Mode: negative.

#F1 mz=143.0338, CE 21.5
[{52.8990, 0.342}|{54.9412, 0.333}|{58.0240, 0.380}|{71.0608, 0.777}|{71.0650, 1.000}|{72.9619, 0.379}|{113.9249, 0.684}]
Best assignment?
Likely inorganic or metal-containing ion. This scan alone may not settle the call. The spectrum may be mixed. tR 24.3 min.

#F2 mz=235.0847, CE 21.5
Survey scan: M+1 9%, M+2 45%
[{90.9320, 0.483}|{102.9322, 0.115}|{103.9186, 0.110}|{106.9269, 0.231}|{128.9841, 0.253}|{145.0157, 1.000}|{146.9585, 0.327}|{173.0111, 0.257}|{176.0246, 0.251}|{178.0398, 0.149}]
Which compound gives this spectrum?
Likely inorganic or metal-containing ion. This scan alone may not settle the call. tR 24.3 min.

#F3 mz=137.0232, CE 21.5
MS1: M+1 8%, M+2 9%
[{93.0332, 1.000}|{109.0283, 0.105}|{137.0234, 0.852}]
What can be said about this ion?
Likely inorganic or metal-containing ion. This scan alone may not settle the call. tR 24.3 min.

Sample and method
Species: Solanum lycopersicum
Instrument: Thermo Q Exactive Plus Orbitrap
Sample: material: roots; treatment: control (no waterlogging); method: C30 reversed phase, negative mode; strain: Moneymaker; extract: isopropanol/chloroform/methanol lipid extraction; chromatography: Reversed phase; Thermo Accucore C30 (150 x 2.1mm,2.6um)
Title: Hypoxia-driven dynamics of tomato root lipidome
